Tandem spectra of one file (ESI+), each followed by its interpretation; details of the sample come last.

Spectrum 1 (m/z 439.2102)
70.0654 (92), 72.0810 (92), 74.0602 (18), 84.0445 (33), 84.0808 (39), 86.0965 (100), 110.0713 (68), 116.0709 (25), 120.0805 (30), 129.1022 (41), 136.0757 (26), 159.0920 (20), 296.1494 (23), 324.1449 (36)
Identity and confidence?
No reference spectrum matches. No confident formula. By mass alone: 120.0805 C8H10N+, 116.0709 C5H10NO2+, 86.0965 C5H12N+, 84.0808 C5H10N+, 84.0445 C4H6NO+, 74.0602 C3H8NO+, 72.0810 C4H10N+, 70.0654 C4H8N+. Often a marker: 120.0805 (phenylalanine immonium), 86.0965 (leucine or isoleucine immonium), 84.0808 (lysine or pipecolate immonium); isomers are possible. Eluted at 1.8 min.

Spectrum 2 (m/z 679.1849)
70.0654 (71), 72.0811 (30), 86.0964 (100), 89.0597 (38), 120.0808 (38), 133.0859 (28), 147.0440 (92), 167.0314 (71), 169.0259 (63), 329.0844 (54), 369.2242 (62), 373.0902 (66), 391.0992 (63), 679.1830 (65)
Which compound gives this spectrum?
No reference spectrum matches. No confident formula. By mass alone: 120.0808 C8H10N+, 89.0597 C4H9O2+, 86.0964 C5H12N+, 72.0811 C4H10N+, 70.0654 C4H8N+. Often a marker: 120.0808 (phenylalanine immonium), 89.0597 (polyethylene glycol unit), 86.0964 (leucine or isoleucine immonium); isomers are possible. Eluted at 3.1 min.

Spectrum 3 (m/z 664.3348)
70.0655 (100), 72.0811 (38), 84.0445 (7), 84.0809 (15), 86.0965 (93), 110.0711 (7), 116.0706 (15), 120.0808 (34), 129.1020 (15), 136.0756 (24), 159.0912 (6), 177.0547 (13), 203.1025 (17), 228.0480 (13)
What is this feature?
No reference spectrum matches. No confident formula. By mass alone: 159.0912 C10H11N2+, 120.0808 C8H10N+, 116.0706 C5H10NO2+, 86.0965 C5H12N+, 84.0809 C5H10N+, 84.0445 C4H6NO+, 72.0811 C4H10N+, 70.0655 C4H8N+. Often a marker: 120.0808 (phenylalanine immonium), 86.0965 (leucine or isoleucine immonium), 70.0655 (proline immonium); isomers are possible. Eluted at 2.8 min.

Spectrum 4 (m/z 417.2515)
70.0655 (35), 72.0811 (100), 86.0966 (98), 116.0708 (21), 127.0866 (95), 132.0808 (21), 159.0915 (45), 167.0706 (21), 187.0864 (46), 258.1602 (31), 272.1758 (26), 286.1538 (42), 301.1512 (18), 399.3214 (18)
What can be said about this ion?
Tentatively CC(C)CC(NC(=O)C(N)C(C)C)C(=O)NC(Cc1c[nH]c2ccccc12)C(=O)O or a related isomer (C22H32N4O4, [M+H]+). Likely class: Polypeptides. Eluted at 2.8 min.
Peak formulas, by exact mass: 70.0655 C4H8N+; 72.0811 C4H10N+; 86.0966 C5H12N+; 116.0708 C5H10NO2+; 127.0866 C6H11N2O+; 132.0808 C9H10N+; 159.0915 C10H11N2+; 167.0706 C9H11O3+; 187.0864 C11H11N2O+; 258.1602 C15H20N3O+ (C7H13NO3 lost); 272.1758 C16H22N3O+ (C6H11NO3 lost); 286.1538 C16H20N3O2+ (C6H13NO2 lost)
Ranked candidates for C22H32N4O4 [M+H]+: 0.13 CC(C)CC(NC(=O)C(N)C(C)C)C(=O)NC(Cc1c[nH]c2ccccc12)C(=O)O; 0.05 CCC(C)C(NC(=O)C(N)C(C)C)C(=O)NC(Cc1c[nH]c2ccccc12)C(=O)O; 0.82 not listed

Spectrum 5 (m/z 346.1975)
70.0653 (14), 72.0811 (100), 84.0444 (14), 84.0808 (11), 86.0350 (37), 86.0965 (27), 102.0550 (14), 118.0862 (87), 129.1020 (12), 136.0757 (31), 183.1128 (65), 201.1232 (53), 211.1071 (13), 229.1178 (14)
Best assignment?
Tentatively Glu-Val-Val, CC(C)C(NC(=O)C(NC(=O)C(N)CCC(=O)O)C(C)C)C(=O)O or a related isomer (C15H27N3O6, [M+H]+). Likely class: Polypeptides. Eluted at 1.0 min.
Peak formulas, by exact mass: 70.0653 C4H8N+; 72.0811 C4H10N+; 84.0444 C4H6NO+; 84.0808 C5H10N+; 86.0965 C5H12N+; 102.0550 C4H8NO2+; 118.0862 C5H12NO2+; 129.1020 C6H13N2O+; 136.0757 C8H10NO+; 183.1128 C9H15N2O2+ (C6H13NO4 lost); 201.1232 C9H17N2O3+ (C6H11NO3 lost); 211.1071 C10H15N2O3+ (C5H13NO3 lost); 229.1178 C10H17N2O4+ (C5H11NO2 lost)
Ranked candidates for C15H27N3O6 [M+H]+: 0.58 Glu-Val-Val, CC(C)C(NC(=O)C(NC(=O)C(N)CCC(=O)O)C(C)C)C(=O)O; 0.42 not listed

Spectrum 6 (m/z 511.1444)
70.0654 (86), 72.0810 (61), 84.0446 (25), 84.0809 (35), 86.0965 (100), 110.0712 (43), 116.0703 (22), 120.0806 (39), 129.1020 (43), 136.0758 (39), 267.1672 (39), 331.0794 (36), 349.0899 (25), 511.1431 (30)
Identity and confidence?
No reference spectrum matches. No confident formula. Precursor loses C6H10O5 to 349.0899, C6H12O6 to 331.0794. By mass alone: 120.0806 C8H10N+, 116.0703 C5H10NO2+, 86.0965 C5H12N+, 84.0809 C5H10N+, 84.0446 C4H6NO+, 72.0810 C4H10N+, 70.0654 C4H8N+. Often a marker: 120.0806 (phenylalanine immonium), 86.0965 (leucine or isoleucine immonium), 84.0809 (lysine or pipecolate immonium); isomers are possible. Eluted at 1.9 min.

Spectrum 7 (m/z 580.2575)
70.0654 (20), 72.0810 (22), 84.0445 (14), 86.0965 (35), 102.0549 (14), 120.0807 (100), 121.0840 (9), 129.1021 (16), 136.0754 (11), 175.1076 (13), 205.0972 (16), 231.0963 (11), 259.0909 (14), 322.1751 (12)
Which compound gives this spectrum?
Ion formula probably C24H39N5NaO10+. This ion alone may not settle the call. Eluted at 2.3 min.
Peak formulas, by exact mass: 70.0654 C4H8N+; 72.0810 C4H10N+; 84.0445 C4H6NO+; 86.0965 C5H12N+; 102.0549 C4H8NO2+; 120.0807 C8H10N+; 129.1021 C6H13N2O+; 136.0754 C8H10NO+; 175.1076 C7H15N2O3+; 205.0972 C11H13N2O2+

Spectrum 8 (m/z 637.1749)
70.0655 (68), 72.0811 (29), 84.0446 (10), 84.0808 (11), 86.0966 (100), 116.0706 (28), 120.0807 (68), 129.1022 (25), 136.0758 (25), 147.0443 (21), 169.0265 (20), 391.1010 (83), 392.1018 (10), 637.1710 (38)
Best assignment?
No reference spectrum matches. No confident formula. By mass alone: 120.0807 C8H10N+, 116.0706 C5H10NO2+, 86.0966 C5H12N+, 84.0808 C5H10N+, 84.0446 C4H6NO+, 72.0811 C4H10N+, 70.0655 C4H8N+. Often a marker: 120.0807 (phenylalanine immonium), 86.0966 (leucine or isoleucine immonium), 70.0655 (proline immonium); isomers are possible. Eluted at 2.8 min.

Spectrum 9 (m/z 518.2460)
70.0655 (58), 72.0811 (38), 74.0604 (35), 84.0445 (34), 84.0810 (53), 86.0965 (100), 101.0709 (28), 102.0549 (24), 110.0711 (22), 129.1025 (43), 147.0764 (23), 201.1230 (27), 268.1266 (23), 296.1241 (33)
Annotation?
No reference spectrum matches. No confident formula. By mass alone: 129.1025 C6H13N2O+, 102.0549 C4H8NO2+, 101.0709 C4H9N2O+, 86.0965 C5H12N+, 84.0810 C5H10N+, 84.0445 C4H6NO+, 74.0604 C3H8NO+, 72.0811 C4H10N+, 70.0655 C4H8N+. Often a marker: 86.0965 (leucine or isoleucine immonium), 84.0810 (lysine or pipecolate immonium), 84.0445 (glutamate or glutamine fragment); isomers are possible. Eluted at 0.6 min.

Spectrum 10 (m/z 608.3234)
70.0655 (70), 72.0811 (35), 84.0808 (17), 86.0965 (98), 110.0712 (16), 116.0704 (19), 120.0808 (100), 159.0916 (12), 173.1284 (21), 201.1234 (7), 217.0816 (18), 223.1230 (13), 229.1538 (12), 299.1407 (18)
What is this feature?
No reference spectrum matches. No confident formula. By mass alone: 159.0916 C10H11N2+, 120.0808 C8H10N+, 116.0704 C5H10NO2+, 86.0965 C5H12N+, 84.0808 C5H10N+, 72.0811 C4H10N+, 70.0655 C4H8N+. Often a marker: 120.0808 (phenylalanine immonium), 86.0965 (leucine or isoleucine immonium), 84.0808 (lysine or pipecolate immonium); isomers are possible. Eluted at 3.0 min.

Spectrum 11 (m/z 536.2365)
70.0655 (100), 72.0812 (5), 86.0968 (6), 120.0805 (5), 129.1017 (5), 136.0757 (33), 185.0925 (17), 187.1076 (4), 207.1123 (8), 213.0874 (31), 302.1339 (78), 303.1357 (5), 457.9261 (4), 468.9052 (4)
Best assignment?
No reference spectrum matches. No confident formula. By mass alone: 86.0968 C5H12N+, 72.0812 C4H10N+, 70.0655 C4H8N+. Often a marker: 70.0655 (proline immonium); isomers are possible. Eluted at 1.4 min.

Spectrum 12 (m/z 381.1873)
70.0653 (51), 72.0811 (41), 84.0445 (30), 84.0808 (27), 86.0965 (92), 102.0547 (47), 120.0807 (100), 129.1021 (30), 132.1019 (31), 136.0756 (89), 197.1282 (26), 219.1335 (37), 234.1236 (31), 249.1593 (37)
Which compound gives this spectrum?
Ion C15H29N2O9+, likely [M+H]+ of C15H28N2O9; structure open. Eluted at 1.0 min.
Peak formulas, by exact mass: 70.0653 C4H8N+; 72.0811 C4H10N+; 84.0445 C4H6NO+; 84.0808 C5H10N+; 86.0965 C5H12N+; 102.0547 C4H8NO2+; 120.0807 C8H10N+; 129.1021 C6H13N2O+; 132.1019 C6H14NO2+; 136.0756 C8H10NO+; 197.1282 C10H17N2O2+ (C5H12O7 lost); 219.1335 C9H19N2O4+ (C6H10O5 lost); 234.1236 C14H18O3+•; 249.1593 C14H21N2O2+ (CH8O7 lost)

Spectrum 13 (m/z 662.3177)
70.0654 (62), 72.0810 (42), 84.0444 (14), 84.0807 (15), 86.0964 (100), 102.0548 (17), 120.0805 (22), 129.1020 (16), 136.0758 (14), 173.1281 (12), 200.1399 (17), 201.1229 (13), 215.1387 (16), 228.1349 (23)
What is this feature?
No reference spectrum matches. No confident formula. By mass alone: 120.0805 C8H10N+, 102.0548 C4H8NO2+, 86.0964 C5H12N+, 84.0807 C5H10N+, 84.0444 C4H6NO+, 72.0810 C4H10N+, 70.0654 C4H8N+. Often a marker: 120.0805 (phenylalanine immonium), 86.0964 (leucine or isoleucine immonium), 84.0807 (lysine or pipecolate immonium); isomers are possible. Eluted at 2.4 min.

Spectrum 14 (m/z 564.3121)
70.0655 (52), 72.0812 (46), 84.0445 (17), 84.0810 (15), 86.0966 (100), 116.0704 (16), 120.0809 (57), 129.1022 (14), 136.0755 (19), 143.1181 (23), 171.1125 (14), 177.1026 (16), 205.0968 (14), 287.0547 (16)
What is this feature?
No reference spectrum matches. No confident formula. By mass alone: 143.1181 C7H15N2O+, 120.0809 C8H10N+, 116.0704 C5H10NO2+, 86.0966 C5H12N+, 84.0810 C5H10N+, 84.0445 C4H6NO+, 72.0812 C4H10N+, 70.0655 C4H8N+. Often a marker: 120.0809 (phenylalanine immonium), 86.0966 (leucine or isoleucine immonium), 84.0810 (lysine or pipecolate immonium); isomers are possible. Eluted at 2.7 min.

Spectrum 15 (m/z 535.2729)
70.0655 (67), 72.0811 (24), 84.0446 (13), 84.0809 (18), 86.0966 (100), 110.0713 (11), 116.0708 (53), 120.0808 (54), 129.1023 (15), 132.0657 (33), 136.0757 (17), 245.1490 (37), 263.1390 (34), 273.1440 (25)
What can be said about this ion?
Ion formula probably C26H39N4O8+. This scan alone may not settle the call. Eluted at 2.6 min.
Peak formulas, by exact mass: 70.0655 C4H8N+; 72.0811 C4H10N+; 84.0446 C4H6NO+; 84.0809 C5H10N+; 86.0966 C5H12N+; 110.0713 C5H8N3+; 116.0708 C5H10NO2+; 120.0808 C8H10N+; 129.1023 C6H13N2O+; 132.0657 C5H10NO3+; 136.0757 C8H10NO+; 245.1490 C11H21N2O4+; 263.1390 C14H19N2O3+; 273.1440 C12H21N2O5+

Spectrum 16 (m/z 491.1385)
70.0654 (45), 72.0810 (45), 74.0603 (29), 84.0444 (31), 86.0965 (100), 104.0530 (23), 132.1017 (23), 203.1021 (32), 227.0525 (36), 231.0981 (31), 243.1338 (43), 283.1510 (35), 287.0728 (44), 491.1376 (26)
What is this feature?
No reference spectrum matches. No confident formula. By mass alone: 86.0965 C5H12N+, 84.0444 C4H6NO+, 74.0603 C3H8NO+, 72.0810 C4H10N+, 70.0654 C4H8N+. Often a marker: 86.0965 (leucine or isoleucine immonium), 84.0444 (glutamate or glutamine fragment), 70.0654 (proline immonium); isomers are possible. Eluted at 1.6 min.

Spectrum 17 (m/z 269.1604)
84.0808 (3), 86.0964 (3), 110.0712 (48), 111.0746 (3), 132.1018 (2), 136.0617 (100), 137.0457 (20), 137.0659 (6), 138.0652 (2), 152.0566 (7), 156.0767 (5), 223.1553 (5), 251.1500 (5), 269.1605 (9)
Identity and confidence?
Ion C12H21N4O3+, likely [M+H]+ of C12H20N4O3; structure open. Eluted at 0.4 min.

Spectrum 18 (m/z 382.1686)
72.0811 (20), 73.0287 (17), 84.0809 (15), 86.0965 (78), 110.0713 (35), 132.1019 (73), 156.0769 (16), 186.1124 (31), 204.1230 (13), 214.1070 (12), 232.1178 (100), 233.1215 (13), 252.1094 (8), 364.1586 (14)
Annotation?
Ion C15H28NO10+, likely [M+H]+ of C15H27NO10; structure open. Likely class: Carboxylic acids and derivatives. Eluted at 0.4 min.
Peak formulas, by exact mass: 72.0811 C4H10N+; 73.0287 C3H5O2+; 84.0809 C5H10N+; 86.0965 C5H12N+; 132.1019 C6H14NO2+; 186.1124 C9H16NO3+ (C6H12O7 lost); 204.1230 C9H18NO4+ (C6H10O6 lost); 214.1070 C10H16NO4+ (C5H12O6 lost); 232.1178 C10H18NO5+ (C5H10O5 lost); 364.1586 C15H26NO9+ (H2O lost)

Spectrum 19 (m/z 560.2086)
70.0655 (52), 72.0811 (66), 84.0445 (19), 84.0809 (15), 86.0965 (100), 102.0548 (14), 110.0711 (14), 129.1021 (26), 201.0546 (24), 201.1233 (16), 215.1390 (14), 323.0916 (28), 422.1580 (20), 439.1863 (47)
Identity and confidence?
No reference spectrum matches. No confident formula. By mass alone: 102.0548 C4H8NO2+, 86.0965 C5H12N+, 84.0809 C5H10N+, 84.0445 C4H6NO+, 72.0811 C4H10N+, 70.0655 C4H8N+. Often a marker: 86.0965 (leucine or isoleucine immonium), 84.0809 (lysine or pipecolate immonium), 84.0445 (glutamate or glutamine fragment); isomers are possible. Eluted at 1.9 min.

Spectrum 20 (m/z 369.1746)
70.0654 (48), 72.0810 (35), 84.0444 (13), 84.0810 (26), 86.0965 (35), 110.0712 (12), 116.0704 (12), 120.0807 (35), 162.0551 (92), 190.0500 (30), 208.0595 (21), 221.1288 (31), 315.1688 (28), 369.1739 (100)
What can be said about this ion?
Ion C14H26N4NaO6+, likely [M+Na]+ of C14H26N4O6; structure open. Likely class: Polypeptides. This ion alone may not settle the call. Eluted at 1.1 min.
Peak formulas, by exact mass: 70.0654 C4H8N+; 72.0810 C4H10N+; 84.0444 C4H6NO+; 84.0810 C5H10N+; 86.0965 C5H12N+; 110.0712 C5H8N3+; 116.0704 C5H10NO2+; 120.0807 C8H10N+; 162.0551 C9H8NO2+; 190.0500 C10H8NO3+ (C4H18N3NaO3 lost); 221.1288 C12H17N2O2+ (C2H9N2NaO4 lost); 369.1739 precursor

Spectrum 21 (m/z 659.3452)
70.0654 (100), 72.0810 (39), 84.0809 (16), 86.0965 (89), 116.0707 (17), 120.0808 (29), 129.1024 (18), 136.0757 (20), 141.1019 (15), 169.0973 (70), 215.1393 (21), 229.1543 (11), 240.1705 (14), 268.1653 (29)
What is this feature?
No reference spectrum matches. Candidate ion formulas, none certain: C40H48N2NaO5+ (score 0.29, explains 97%). By mass alone: 120.0808 C8H10N+, 116.0707 C5H10NO2+, 86.0965 C5H12N+, 84.0809 C5H10N+, 72.0810 C4H10N+, 70.0654 C4H8N+. Often a marker: 120.0808 (phenylalanine immonium), 86.0965 (leucine or isoleucine immonium), 84.0809 (lysine or pipecolate immonium); isomers are possible. Eluted at 2.6 min.

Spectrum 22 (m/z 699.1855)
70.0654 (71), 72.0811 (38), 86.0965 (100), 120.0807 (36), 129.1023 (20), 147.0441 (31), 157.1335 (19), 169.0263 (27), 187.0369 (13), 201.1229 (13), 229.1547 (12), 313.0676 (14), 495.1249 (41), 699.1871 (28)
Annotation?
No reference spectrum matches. No confident formula. By mass alone: 120.0807 C8H10N+, 86.0965 C5H12N+, 72.0811 C4H10N+, 70.0654 C4H8N+. Often a marker: 120.0807 (phenylalanine immonium), 86.0965 (leucine or isoleucine immonium), 70.0654 (proline immonium); isomers are possible. Eluted at 3.0 min.

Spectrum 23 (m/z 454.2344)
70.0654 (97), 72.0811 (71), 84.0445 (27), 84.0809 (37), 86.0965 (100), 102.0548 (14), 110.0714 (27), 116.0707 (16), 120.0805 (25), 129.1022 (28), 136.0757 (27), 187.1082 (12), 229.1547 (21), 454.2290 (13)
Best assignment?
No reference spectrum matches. Candidate ion formulas, none certain: C25H32N3O5+ (score 0.29, explains 97%); C22H36N3O5S+ (score 0.15, explains 100%). By mass alone: 120.0805 C8H10N+, 116.0707 C5H10NO2+, 102.0548 C4H8NO2+, 86.0965 C5H12N+, 84.0809 C5H10N+, 84.0445 C4H6NO+, 72.0811 C4H10N+, 70.0654 C4H8N+. Often a marker: 120.0805 (phenylalanine immonium), 86.0965 (leucine or isoleucine immonium), 84.0809 (lysine or pipecolate immonium); isomers are possible. Eluted at 1.9 min.

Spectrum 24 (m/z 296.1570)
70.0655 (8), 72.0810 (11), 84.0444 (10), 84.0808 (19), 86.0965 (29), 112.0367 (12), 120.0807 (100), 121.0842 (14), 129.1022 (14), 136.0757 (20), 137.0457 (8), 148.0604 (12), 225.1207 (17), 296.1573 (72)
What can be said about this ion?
Ion C12H23N3NaO4+, likely [M+Na]+ of C12H23N3O4; structure open. Eluted at 0.7 min.
Peak formulas, by exact mass: 70.0655 C4H8N+; 72.0810 C4H10N+; 84.0444 C4H6NO+; 84.0808 C5H10N+; 86.0965 C5H12N+; 112.0367 C3H7NNaO2+ (C9H16N2O2 lost); 120.0807 C8H10N+ (C4H13N2NaO4 lost); 129.1022 C6H13N2O+ (C6H10NNaO3 lost); 136.0757 C8H10NO+ (C4H13N2NaO3 lost); 148.0604 C5H10NO4+ (C7H13N2Na lost); 225.1207 C9H18N2NaO3+ (C3H5NO lost); 296.1573 precursor

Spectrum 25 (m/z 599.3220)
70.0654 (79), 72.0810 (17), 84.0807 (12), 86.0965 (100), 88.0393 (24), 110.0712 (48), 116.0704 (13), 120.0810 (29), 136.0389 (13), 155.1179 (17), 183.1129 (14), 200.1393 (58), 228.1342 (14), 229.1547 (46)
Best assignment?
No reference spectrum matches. No confident formula. By mass alone: 120.0810 C8H10N+, 116.0704 C5H10NO2+, 88.0393 C3H6NO2+, 86.0965 C5H12N+, 84.0807 C5H10N+, 72.0810 C4H10N+, 70.0654 C4H8N+. Often a marker: 120.0810 (phenylalanine immonium), 86.0965 (leucine or isoleucine immonium), 70.0654 (proline immonium); isomers are possible. Eluted at 3.0 min.

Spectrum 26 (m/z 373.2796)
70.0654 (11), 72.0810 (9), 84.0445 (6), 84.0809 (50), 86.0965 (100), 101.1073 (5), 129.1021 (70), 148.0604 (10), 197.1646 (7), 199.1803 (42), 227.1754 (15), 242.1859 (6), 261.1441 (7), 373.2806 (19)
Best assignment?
Ion C18H37N4O4+, likely [M+H]+ of C18H36N4O4; structure open. Likely class: Polypeptides. Eluted at 1.7 min.
Peak formulas, by exact mass: 70.0654 C4H8N+; 72.0810 C4H10N+; 84.0445 C4H6NO+; 84.0809 C5H10N+; 86.0965 C5H12N+; 101.1073 C5H13N2+; 129.1021 C6H13N2O+; 148.0604 C5H10NO4+; 197.1646 C11H21N2O+ (C7H16N2O3 lost); 199.1803 C11H23N2O+ (C7H14N2O3 lost); 227.1754 C12H23N2O2+ (C6H14N2O2 lost); 242.1859 C12H24N3O2+ (C6H13NO2 lost); 373.2806 precursor
Ranked candidates for C18H36N4O4 [M+H]+: 0.08 Lys-Leu-Leu, CC(C)CC(NC(=O)C(CC(C)C)NC(=O)C(N)CCCCN)C(=O)O; 0.04 Lys-Leu-Ile, CCC(C)C(NC(=O)C(CC(C)C)NC(=O)C(N)CCCCN)C(=O)O; 0.04 Lys-Ile-Leu, CCC(C)C(NC(=O)C(N)CCCCN)C(=O)NC(CC(C)C)C(=O)O; 0.04 Lys-Ile-Ile, CCC(C)C(NC(=O)C(NC(=O)C(N)CCCCN)C(C)CC)C(=O)O; 0.80 not listed

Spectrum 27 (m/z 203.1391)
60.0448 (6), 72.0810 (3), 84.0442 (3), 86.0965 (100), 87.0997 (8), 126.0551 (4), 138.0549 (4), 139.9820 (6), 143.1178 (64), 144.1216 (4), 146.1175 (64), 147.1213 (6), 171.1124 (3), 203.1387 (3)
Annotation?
Tentatively methyl (2S)-2-[(2-aminoacetyl)amino]-4-methylpentanoate, COC(=O)C(CC(C)C)NC(=O)CN or a related isomer (C9H18N2O3, [M+H]+). Likely class: Carboxylic acids and derivatives. Eluted at 1.7 min.
Peak formulas, by exact mass: 60.0448 C2H6NO+ (C7H13NO2 lost); 86.0965 C5H12N+ (C4H7NO3 lost); 126.0551 C6H8NO2+ (C3H11NO lost); 143.1178 C7H15N2O+ (C2H4O2 lost); 146.1175 C7H16NO2+ (C2H3NO lost); 203.1387 precursor
Ranked candidates for C9H18N2O3 [M+H]+: 0.65 methyl (2S)-2-[(2-aminoacetyl)amino]-4-methylpentanoate, COC(=O)C(CC(C)C)NC(=O)CN; 0.03 methyl (2S,3S)-2-[(2-aminoacetyl)amino]-3-methylpentanoate, CCC(C)C(NC(=O)CN)C(=O)OC; 0.32 not listed

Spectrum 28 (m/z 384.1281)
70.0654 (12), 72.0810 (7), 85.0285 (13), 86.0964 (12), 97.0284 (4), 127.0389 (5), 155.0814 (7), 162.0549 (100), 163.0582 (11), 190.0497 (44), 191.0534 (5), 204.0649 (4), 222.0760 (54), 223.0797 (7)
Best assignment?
Ion C17H22NO9+, likely [M+H]+ of C17H21NO9; structure open. Eluted at 2.0 min.
Peak formulas, by exact mass: 70.0654 C4H8N+; 72.0810 C4H10N+; 85.0285 C4H5O2+; 86.0964 C5H12N+; 97.0284 C5H5O2+; 127.0389 C6H7O3+; 162.0549 C9H8NO2+; 190.0497 C10H8NO3+ (C7H14O6 lost); 204.0649 C11H10NO3+ (C6H12O6 lost); 222.0760 C11H12NO4+ (C6H10O5 lost)

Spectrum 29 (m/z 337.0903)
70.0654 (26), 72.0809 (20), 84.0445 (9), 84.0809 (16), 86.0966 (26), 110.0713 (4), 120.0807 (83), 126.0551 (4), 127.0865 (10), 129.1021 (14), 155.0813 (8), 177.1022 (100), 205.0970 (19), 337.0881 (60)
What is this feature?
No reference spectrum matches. Candidate ion formulas, none certain: C10H18N4O7P+ (score 0.15, explains 98%). By mass alone: 120.0807 C8H10N+, 86.0966 C5H12N+, 84.0809 C5H10N+, 84.0445 C4H6NO+, 72.0809 C4H10N+, 70.0654 C4H8N+. Often a marker: 120.0807 (phenylalanine immonium), 86.0966 (leucine or isoleucine immonium), 84.0809 (lysine or pipecolate immonium); isomers are possible. Eluted at 0.8 min.

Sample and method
Organism: Mus musculus
Acquired on: Q Exactive
This injection: material: feces; strain: C57BL/6N; method: C18 UHPLC, Q Exactive, positive mode
Project: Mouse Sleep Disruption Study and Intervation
Keywords: Sleep Disruption
